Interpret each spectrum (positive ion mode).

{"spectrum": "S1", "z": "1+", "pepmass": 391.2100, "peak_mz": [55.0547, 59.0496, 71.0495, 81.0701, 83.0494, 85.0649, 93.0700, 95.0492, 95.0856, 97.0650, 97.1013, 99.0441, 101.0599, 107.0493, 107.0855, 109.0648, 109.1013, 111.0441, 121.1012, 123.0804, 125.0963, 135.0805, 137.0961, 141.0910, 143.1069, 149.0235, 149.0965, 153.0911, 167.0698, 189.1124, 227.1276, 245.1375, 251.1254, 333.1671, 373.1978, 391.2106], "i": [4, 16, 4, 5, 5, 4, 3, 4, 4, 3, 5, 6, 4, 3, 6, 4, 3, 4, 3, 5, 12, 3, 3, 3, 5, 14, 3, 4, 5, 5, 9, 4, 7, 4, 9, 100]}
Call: Best ion formula, uncertain: C22H31O6+. A better scan would help confirm this. It comes off at 2.6 min.
Annotated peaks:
391.2106: precursor
245.1375: C12H21O5+
227.1276: C12H19O4+
189.1124: C9H17O4+
167.0698: C9H11O3+
153.0911: C9H13O2+
149.0965: C10H13O+
149.0235: C8H5O3+
143.1069: C8H15O2+
141.0910: C8H13O2+
137.0961: C9H13O+
135.0805: C9H11O+
125.0963: C8H13O+
123.0804: C8H11O+
121.1012: C9H13+
111.0441: C6H7O2+
109.1013: C8H13+
109.0648: C7H9O+
107.0855: C8H11+
107.0493: C7H7O+
101.0599: C5H9O2+
99.0441: C5H7O2+
97.1013: C7H13+
97.0650: C6H9O+
95.0856: C7H11+
95.0492: C6H7O+
93.0700: C7H9+
85.0649: C5H9O+
83.0494: C5H7O+
81.0701: C6H9+
71.0495: C4H7O+
59.0496: C3H7O+
55.0547: C4H7+

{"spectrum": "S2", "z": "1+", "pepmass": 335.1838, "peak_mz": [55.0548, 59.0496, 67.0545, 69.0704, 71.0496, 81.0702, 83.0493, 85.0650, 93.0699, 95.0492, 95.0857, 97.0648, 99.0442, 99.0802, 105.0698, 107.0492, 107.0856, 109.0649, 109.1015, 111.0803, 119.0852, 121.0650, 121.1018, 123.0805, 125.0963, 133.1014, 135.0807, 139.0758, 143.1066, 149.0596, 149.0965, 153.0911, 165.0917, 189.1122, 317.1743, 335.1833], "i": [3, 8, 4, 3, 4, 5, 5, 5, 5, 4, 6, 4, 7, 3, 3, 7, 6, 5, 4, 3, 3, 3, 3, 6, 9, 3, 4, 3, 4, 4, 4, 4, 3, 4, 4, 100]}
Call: Ion C17H28NaO5+, likely [M+Na]+ of C17H28O5; structure open. A better scan would help confirm this. It comes off at 2.6 min.
Annotated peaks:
335.1833: precursor
317.1743: C17H26NaO4+ (H2O lost)
189.1122: C9H17O4+
165.0917: C10H13O2+
153.0911: C9H13O2+
149.0965: C10H13O+
149.0596: C9H9O2+
143.1066: C8H15O2+
139.0758: C8H11O2+
135.0807: C9H11O+
133.1014: C10H13+
125.0963: C8H13O+
123.0805: C8H11O+
121.1018: C9H13+
121.0650: C8H9O+
119.0852: C9H11+
111.0803: C7H11O+
109.1015: C8H13+
109.0649: C7H9O+
107.0856: C8H11+
107.0492: C7H7O+
105.0698: C8H9+
99.0802: C6H11O+
99.0442: C5H7O2+
97.0648: C6H9O+
95.0857: C7H11+
95.0492: C6H7O+
93.0699: C7H9+
85.0650: C5H9O+
83.0493: C5H7O+
81.0702: C6H9+
71.0496: C4H7O+
69.0704: C5H9+
67.0545: C5H7+
59.0496: C3H7O+
55.0548: C4H7+

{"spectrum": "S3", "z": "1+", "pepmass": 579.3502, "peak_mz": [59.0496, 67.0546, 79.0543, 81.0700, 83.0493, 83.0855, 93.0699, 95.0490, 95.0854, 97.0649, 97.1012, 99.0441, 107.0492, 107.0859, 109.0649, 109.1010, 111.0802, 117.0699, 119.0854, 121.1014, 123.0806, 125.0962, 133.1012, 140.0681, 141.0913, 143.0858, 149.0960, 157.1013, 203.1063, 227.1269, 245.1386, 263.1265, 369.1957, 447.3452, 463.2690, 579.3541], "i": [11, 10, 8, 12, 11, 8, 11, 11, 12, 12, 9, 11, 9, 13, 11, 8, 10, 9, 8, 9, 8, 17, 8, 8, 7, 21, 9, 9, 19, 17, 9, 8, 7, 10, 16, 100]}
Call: Tentative formulas, best first: C32H51O9+ 0.19. Fragments with one fitting formula: 157.1013 C12H13+, 143.0858 C11H11+, 133.1012 C10H13+, 121.1014 C9H13+, 119.0854 C9H11+, 117.0699 C9H9+, 109.1010 C8H13+, 107.0859 C8H11+, 97.1012 C7H13+, 95.0854 C7H11+, 93.0699 C7H9+, 83.0855 C6H11+, 81.0700 C6H9+, 79.0543 C6H7+, 67.0546 C5H7+, 59.0496 C3H7O+. It comes off at 2.9 min.

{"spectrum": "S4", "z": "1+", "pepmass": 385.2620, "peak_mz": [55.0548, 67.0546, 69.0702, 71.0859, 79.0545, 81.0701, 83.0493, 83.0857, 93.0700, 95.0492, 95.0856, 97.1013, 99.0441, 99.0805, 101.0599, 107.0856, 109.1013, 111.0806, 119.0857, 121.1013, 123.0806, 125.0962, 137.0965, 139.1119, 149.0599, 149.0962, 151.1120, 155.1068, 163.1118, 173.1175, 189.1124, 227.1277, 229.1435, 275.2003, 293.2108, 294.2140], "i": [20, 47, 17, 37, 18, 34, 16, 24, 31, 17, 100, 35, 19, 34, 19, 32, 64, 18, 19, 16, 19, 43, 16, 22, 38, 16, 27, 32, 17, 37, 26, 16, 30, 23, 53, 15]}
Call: Best ion formula, uncertain: C21H37O6+. It comes off at 3.0 min.
Annotated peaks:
293.2108: C18H29O3+ (C3H8O3 lost)
275.2003: C18H27O2+
229.1435: C12H21O4+
227.1277: C12H19O4+
189.1124: C9H17O4+
173.1175: C9H17O3+
163.1118: C11H15O+
155.1068: C9H15O2+
151.1120: C10H15O+
149.0962: C10H13O+
149.0599: C9H9O2+
139.1119: C9H15O+
137.0965: C9H13O+
125.0962: C8H13O+
123.0806: C8H11O+
121.1013: C9H13+
119.0857: C9H11+
111.0806: C7H11O+
109.1013: C8H13+
107.0856: C8H11+
101.0599: C5H9O2+
99.0805: C6H11O+
99.0441: C5H7O2+
97.1013: C7H13+
95.0856: C7H11+
95.0492: C6H7O+
93.0700: C7H9+
83.0857: C6H11+
83.0493: C5H7O+
81.0701: C6H9+
79.0545: C6H7+
71.0859: C5H11+
69.0702: C5H9+
67.0546: C5H7+
55.0548: C4H7+

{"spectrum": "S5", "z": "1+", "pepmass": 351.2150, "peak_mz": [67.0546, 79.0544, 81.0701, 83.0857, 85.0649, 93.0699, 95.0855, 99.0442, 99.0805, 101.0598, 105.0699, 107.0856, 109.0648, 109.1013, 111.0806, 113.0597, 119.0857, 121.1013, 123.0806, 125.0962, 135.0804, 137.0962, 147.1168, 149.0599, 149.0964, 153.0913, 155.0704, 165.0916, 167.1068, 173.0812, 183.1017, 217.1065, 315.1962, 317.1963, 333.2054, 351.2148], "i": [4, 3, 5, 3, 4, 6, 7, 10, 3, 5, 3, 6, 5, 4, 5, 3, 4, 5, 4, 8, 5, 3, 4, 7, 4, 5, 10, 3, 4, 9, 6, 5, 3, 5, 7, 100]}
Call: Best ion formula, uncertain: C20H31O5+. It comes off at 3.0 min.
Annotated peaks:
351.2148: precursor
333.2054: C20H29O4+ (H2O lost)
315.1962: C20H27O3+ (2 H2O lost)
217.1065: C10H17O5+
183.1017: C10H15O3+
173.0812: C8H13O4+
167.1068: C10H15O2+
165.0916: C10H13O2+
155.0704: C8H11O3+
153.0913: C9H13O2+
149.0964: C10H13O+
149.0599: C9H9O2+
147.1168: C11H15+
137.0962: C9H13O+
135.0804: C9H11O+
125.0962: C8H13O+
123.0806: C8H11O+
121.1013: C9H13+
119.0857: C9H11+
113.0597: C6H9O2+
111.0806: C7H11O+
109.1013: C8H13+
109.0648: C7H9O+
107.0856: C8H11+
105.0699: C8H9+
101.0598: C5H9O2+
99.0805: C6H11O+
99.0442: C5H7O2+
95.0855: C7H11+
93.0699: C7H9+
85.0649: C5H9O+
83.0857: C6H11+
81.0701: C6H9+
79.0544: C6H7+
67.0546: C5H7+

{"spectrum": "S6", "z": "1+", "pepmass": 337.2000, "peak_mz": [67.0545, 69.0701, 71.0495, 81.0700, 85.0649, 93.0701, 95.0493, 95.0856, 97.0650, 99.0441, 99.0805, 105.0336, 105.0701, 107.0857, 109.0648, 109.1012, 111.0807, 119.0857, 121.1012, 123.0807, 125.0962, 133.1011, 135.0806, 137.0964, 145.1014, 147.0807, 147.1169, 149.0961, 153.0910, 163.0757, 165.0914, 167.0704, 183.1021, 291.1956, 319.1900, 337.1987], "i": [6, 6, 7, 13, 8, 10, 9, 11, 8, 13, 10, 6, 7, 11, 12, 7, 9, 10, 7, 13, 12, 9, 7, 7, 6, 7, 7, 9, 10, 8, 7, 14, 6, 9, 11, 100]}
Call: Best ion formula, uncertain: C19H29O5+. A better scan would help confirm this. It comes off at 3.0 min.
Annotated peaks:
337.1987: precursor
319.1900: C19H27O4+ (H2O lost)
291.1956: C18H27O3+ (CH2O2 lost)
183.1021: C10H15O3+
167.0704: C9H11O3+
165.0914: C10H13O2+
163.0757: C10H11O2+
153.0910: C9H13O2+
149.0961: C10H13O+
147.1169: C11H15+
147.0807: C10H11O+
145.1014: C11H13+
137.0964: C9H13O+
135.0806: C9H11O+
133.1011: C10H13+
125.0962: C8H13O+
123.0807: C8H11O+
121.1012: C9H13+
119.0857: C9H11+
111.0807: C7H11O+
109.1012: C8H13+
109.0648: C7H9O+
107.0857: C8H11+
105.0701: C8H9+
105.0336: C7H5O+
99.0805: C6H11O+
99.0441: C5H7O2+
97.0650: C6H9O+
95.0856: C7H11+
95.0493: C6H7O+
93.0701: C7H9+
85.0649: C5H9O+
81.0700: C6H9+
71.0495: C4H7O+
69.0701: C5H9+
67.0545: C5H7+

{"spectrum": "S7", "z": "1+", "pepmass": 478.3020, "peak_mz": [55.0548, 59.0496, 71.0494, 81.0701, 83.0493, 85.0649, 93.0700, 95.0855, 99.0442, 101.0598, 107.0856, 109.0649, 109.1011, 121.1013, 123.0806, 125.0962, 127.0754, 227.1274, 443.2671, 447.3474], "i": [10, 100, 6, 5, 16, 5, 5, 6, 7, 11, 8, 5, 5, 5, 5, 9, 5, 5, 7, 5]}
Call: Tentative formulas, best first: C23H44NO9+ 0.35. Fragments with one fitting formula: 107.0856 C8H11+, 95.0855 C7H11+, 81.0701 C6H9+, 59.0496 C3H7O+, 55.0548 C4H7+. It comes off at 3.0 min.

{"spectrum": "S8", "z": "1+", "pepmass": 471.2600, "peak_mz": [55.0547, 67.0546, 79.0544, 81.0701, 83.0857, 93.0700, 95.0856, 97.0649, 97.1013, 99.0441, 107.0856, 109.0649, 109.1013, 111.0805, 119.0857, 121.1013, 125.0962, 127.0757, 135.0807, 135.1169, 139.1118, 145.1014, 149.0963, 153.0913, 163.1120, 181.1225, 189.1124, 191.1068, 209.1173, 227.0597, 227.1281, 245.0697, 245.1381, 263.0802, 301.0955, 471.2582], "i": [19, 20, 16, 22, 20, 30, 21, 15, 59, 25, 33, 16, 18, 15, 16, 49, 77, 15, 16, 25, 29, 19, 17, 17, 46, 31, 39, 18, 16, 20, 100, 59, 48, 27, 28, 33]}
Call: Best ion formula, uncertain: C24H39O9+. It comes off at 3.0 min.
Annotated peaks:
471.2582: precursor
245.1381: C12H21O5+
227.1281: C12H19O4+
209.1173: C12H17O3+
191.1068: C12H15O2+
189.1124: C9H17O4+
181.1225: C11H17O2+
163.1120: C11H15O+
153.0913: C9H13O2+
149.0963: C10H13O+
145.1014: C11H13+
139.1118: C9H15O+
135.1169: C10H15+
135.0807: C9H11O+
127.0757: C7H11O2+
125.0962: C8H13O+
121.1013: C9H13+
119.0857: C9H11+
111.0805: C7H11O+
109.1013: C8H13+
109.0649: C7H9O+
107.0856: C8H11+
99.0441: C5H7O2+
97.1013: C7H13+
97.0649: C6H9O+
95.0856: C7H11+
93.0700: C7H9+
83.0857: C6H11+
81.0701: C6H9+
79.0544: C6H7+
67.0546: C5H7+
55.0547: C4H7+

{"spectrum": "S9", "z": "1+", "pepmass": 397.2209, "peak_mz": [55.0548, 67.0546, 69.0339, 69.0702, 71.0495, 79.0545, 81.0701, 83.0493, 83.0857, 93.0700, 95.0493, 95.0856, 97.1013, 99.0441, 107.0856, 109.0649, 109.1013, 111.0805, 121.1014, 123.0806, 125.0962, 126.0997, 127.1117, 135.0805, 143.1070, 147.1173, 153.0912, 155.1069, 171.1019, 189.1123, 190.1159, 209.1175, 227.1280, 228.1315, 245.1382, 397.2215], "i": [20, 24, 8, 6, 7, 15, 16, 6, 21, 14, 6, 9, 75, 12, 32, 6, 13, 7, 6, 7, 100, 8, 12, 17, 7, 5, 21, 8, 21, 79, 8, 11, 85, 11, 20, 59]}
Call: Tentative formulas, best first: C21H33O7+ 0.38. Fragments with one fitting formula: 147.1173 C11H15+, 121.1014 C9H13+, 109.1013 C8H13+, 107.0856 C8H11+, 97.1013 C7H13+, 95.0856 C7H11+, 93.0700 C7H9+, 83.0857 C6H11+, 81.0701 C6H9+, 79.0545 C6H7+, 69.0702 C5H9+, 67.0546 C5H7+, 55.0548 C4H7+. It comes off at 3.0 min.

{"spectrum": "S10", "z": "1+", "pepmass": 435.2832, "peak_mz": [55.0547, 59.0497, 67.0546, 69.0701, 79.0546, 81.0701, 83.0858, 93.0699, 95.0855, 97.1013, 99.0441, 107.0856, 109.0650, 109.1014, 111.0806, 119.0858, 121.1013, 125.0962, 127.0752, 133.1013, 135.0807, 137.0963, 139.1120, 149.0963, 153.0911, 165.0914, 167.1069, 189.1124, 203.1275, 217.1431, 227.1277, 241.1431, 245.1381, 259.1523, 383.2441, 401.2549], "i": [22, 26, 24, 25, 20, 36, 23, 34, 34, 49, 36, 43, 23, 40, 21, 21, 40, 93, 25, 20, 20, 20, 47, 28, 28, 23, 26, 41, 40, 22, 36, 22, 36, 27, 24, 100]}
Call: Fragments with one fitting formula: 133.1013 C10H13+, 121.1013 C9H13+, 119.0858 C9H11+, 109.1014 C8H13+, 107.0856 C8H11+, 97.1013 C7H13+, 95.0855 C7H11+, 93.0699 C7H9+, 83.0858 C6H11+, 81.0701 C6H9+, 79.0546 C6H7+, 69.0701 C5H9+, 67.0546 C5H7+, 59.0497 C3H7O+, 55.0547 C4H7+. It comes off at 3.1 min.

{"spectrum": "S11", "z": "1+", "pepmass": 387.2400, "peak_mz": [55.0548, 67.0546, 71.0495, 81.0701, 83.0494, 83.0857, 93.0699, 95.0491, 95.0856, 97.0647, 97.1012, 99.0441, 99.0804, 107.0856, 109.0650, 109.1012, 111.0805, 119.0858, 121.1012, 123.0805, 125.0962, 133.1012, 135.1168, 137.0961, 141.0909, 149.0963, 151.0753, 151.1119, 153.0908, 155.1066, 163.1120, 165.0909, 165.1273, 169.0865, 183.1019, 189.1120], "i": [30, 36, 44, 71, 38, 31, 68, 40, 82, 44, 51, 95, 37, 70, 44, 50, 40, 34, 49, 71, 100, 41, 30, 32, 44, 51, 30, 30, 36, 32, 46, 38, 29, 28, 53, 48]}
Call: Best ion formula, uncertain: C20H35O7+. A better scan would help confirm this. It comes off at 3.1 min.
Annotated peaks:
189.1120: C9H17O4+
183.1019: C10H15O3+
169.0865: C9H13O3+
165.1273: C11H17O+
165.0909: C10H13O2+
163.1120: C11H15O+
155.1066: C9H15O2+
153.0908: C9H13O2+
151.1119: C10H15O+
151.0753: C9H11O2+
149.0963: C10H13O+
141.0909: C8H13O2+
137.0961: C9H13O+
135.1168: C10H15+
133.1012: C10H13+
125.0962: C8H13O+
123.0805: C8H11O+
121.1012: C9H13+
119.0858: C9H11+
111.0805: C7H11O+
109.1012: C8H13+
109.0650: C7H9O+
107.0856: C8H11+
99.0804: C6H11O+
99.0441: C5H7O2+
97.1012: C7H13+
97.0647: C6H9O+
95.0856: C7H11+
95.0491: C6H7O+
93.0699: C7H9+
83.0857: C6H11+
83.0494: C5H7O+
81.0701: C6H9+
71.0495: C4H7O+
67.0546: C5H7+
55.0548: C4H7+

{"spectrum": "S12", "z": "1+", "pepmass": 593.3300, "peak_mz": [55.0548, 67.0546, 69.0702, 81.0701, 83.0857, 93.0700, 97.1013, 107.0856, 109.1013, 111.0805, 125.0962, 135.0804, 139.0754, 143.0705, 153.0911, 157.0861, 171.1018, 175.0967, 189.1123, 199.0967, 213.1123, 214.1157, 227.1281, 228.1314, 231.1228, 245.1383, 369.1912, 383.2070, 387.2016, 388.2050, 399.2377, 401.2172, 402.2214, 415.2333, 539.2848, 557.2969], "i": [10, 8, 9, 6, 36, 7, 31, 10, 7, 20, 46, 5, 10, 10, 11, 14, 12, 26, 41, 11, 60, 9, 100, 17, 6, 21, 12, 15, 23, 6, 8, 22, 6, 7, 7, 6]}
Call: Tentative formulas, best first: C32H49O10+ 0.14. Fragments with one fitting formula: 109.1013 C8H13+, 107.0856 C8H11+, 97.1013 C7H13+, 93.0700 C7H9+, 83.0857 C6H11+, 81.0701 C6H9+, 69.0702 C5H9+, 67.0546 C5H7+, 55.0548 C4H7+. It comes off at 3.4 min.

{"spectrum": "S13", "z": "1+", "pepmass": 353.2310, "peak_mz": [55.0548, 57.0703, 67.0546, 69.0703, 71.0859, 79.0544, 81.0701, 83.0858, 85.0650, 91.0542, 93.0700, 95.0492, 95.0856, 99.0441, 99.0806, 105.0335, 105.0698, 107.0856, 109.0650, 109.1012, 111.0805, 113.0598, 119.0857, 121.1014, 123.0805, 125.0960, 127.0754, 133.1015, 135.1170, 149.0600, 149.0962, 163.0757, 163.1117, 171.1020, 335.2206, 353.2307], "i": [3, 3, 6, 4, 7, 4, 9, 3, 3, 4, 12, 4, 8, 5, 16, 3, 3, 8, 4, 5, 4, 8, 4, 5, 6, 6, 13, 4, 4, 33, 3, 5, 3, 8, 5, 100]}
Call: Best ion formula, uncertain: C18H34NaO5+. It comes off at 3.4 min.
Annotated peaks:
353.2307: precursor
335.2206: C18H32NaO4+ (H2O lost)
171.1020: C9H15O3+
163.1117: C11H15O+
163.0757: C10H11O2+
149.0962: C10H13O+
149.0600: C9H9O2+
135.1170: C10H15+
133.1015: C10H13+
127.0754: C7H11O2+
125.0960: C8H13O+
123.0805: C8H11O+
121.1014: C9H13+
119.0857: C9H11+
113.0598: C6H9O2+
111.0805: C7H11O+
109.1012: C8H13+
109.0650: C7H9O+
107.0856: C8H11+
105.0698: C8H9+
105.0335: C7H5O+
99.0806: C6H11O+
99.0441: C5H7O2+
95.0856: C7H11+
95.0492: C6H7O+
93.0700: C7H9+
91.0542: C7H7+
85.0650: C5H9O+
83.0858: C6H11+
81.0701: C6H9+
79.0544: C6H7+
71.0859: C5H11+
69.0703: C5H9+
67.0546: C5H7+
57.0703: C4H9+
55.0548: C4H7+

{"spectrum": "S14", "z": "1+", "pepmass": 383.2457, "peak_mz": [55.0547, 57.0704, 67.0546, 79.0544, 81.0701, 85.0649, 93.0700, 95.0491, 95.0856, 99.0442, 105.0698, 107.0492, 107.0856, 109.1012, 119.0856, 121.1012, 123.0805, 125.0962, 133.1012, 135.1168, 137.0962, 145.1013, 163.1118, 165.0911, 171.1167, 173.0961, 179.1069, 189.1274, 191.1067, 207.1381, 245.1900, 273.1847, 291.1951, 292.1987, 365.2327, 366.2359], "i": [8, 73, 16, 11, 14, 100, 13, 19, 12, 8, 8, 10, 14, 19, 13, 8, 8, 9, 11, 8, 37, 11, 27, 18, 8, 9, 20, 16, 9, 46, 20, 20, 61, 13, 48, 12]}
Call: A weak lead: MG 18:4;O2, C21H34O6, [M+H]+. It comes off at 3.4 min.
Annotated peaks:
365.2327: C21H33O5+ (H2O lost)
291.1951: C18H27O3+ (C3H8O3 lost)
273.1847: C18H25O2+
245.1900: C17H25O+
207.1381: C13H19O2+
191.1067: C12H15O2+
189.1274: C13H17O+
179.1069: C11H15O2+
173.0961: C12H13O+
171.1167: C13H15+
165.0911: C10H13O2+
163.1118: C11H15O+
145.1013: C11H13+
137.0962: C9H13O+
135.1168: C10H15+
133.1012: C10H13+
125.0962: C8H13O+
123.0805: C8H11O+
121.1012: C9H13+
119.0856: C9H11+
109.1012: C8H13+
107.0856: C8H11+
107.0492: C7H7O+
105.0698: C8H9+
99.0442: C5H7O2+
95.0856: C7H11+
95.0491: C6H7O+
93.0700: C7H9+
85.0649: C5H9O+
81.0701: C6H9+
79.0544: C6H7+
67.0546: C5H7+
57.0704: C4H9+
55.0547: C4H7+

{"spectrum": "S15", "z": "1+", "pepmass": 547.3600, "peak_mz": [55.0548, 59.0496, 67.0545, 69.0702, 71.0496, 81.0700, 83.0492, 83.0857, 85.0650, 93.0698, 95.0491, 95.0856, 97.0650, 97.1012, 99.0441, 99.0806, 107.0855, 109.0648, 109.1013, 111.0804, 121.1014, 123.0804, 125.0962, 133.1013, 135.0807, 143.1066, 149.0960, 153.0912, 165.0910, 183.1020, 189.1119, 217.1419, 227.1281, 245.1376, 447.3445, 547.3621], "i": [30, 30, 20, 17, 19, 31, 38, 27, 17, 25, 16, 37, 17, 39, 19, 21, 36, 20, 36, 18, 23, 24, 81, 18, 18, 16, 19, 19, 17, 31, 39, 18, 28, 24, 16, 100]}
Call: Best ion formula, uncertain: C30H52NaO7+. Another ion of the same compound would help confirm this. It comes off at 3.6 min.
Annotated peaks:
547.3621: precursor
227.1281: C12H19O4+
189.1119: C9H17O4+
183.1020: C10H15O3+
165.0910: C10H13O2+
153.0912: C9H13O2+
149.0960: C10H13O+
143.1066: C8H15O2+
135.0807: C9H11O+
133.1013: C10H13+
125.0962: C8H13O+
123.0804: C8H11O+
121.1014: C9H13+
111.0804: C7H11O+
109.1013: C8H13+
109.0648: C7H9O+
107.0855: C8H11+
99.0806: C6H11O+
99.0441: C5H7O2+
97.1012: C7H13+
97.0650: C6H9O+
95.0856: C7H11+
95.0491: C6H7O+
93.0698: C7H9+
85.0650: C5H9O+
83.0857: C6H11+
83.0492: C5H7O+
81.0700: C6H9+
71.0496: C4H7O+
69.0702: C5H9+
67.0545: C5H7+
59.0496: C3H7O+
55.0548: C4H7+

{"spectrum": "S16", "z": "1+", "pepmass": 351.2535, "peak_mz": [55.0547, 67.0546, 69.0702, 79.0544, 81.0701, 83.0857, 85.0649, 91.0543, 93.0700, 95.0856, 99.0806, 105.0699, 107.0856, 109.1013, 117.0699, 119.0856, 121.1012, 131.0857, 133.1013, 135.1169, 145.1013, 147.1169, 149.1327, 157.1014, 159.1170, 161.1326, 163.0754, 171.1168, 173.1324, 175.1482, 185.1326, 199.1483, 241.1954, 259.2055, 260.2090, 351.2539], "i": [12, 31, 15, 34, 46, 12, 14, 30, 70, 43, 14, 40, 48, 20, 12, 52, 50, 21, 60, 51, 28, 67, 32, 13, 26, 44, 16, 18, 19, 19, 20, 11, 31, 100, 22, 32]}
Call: Ion C21H35O4+, likely [M+H]+ of C21H34O4; structure open. It comes off at 3.6 min.
Annotated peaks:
351.2539: precursor
259.2055: C18H27O+ (C3H8O3 lost)
241.1954: C18H25+
185.1326: C14H17+
175.1482: C13H19+
173.1324: C13H17+
171.1168: C13H15+
163.0754: C10H11O2+
161.1326: C12H17+
159.1170: C12H15+
157.1014: C12H13+
149.1327: C11H17+
147.1169: C11H15+
145.1013: C11H13+
135.1169: C10H15+
133.1013: C10H13+
131.0857: C10H11+
121.1012: C9H13+
119.0856: C9H11+
117.0699: C9H9+
109.1013: C8H13+
107.0856: C8H11+
105.0699: C8H9+
99.0806: C6H11O+
95.0856: C7H11+
93.0700: C7H9+
91.0543: C7H7+
85.0649: C5H9O+
83.0857: C6H11+
81.0701: C6H9+
79.0544: C6H7+
69.0702: C5H9+
67.0546: C5H7+
55.0547: C4H7+

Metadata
Organism or sample type: Homo sapiens
Instrument: Q Exactive
Study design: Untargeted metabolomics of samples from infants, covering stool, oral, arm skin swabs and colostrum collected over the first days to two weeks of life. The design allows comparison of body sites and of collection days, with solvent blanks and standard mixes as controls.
Run details: extract: ethanol-water (9:1); method: C18 reverse phase, positive ESI, Q Exactive; material: oral cavity swab; time: day 2
Keywords: SEED, untargeted metabolomics, fecal
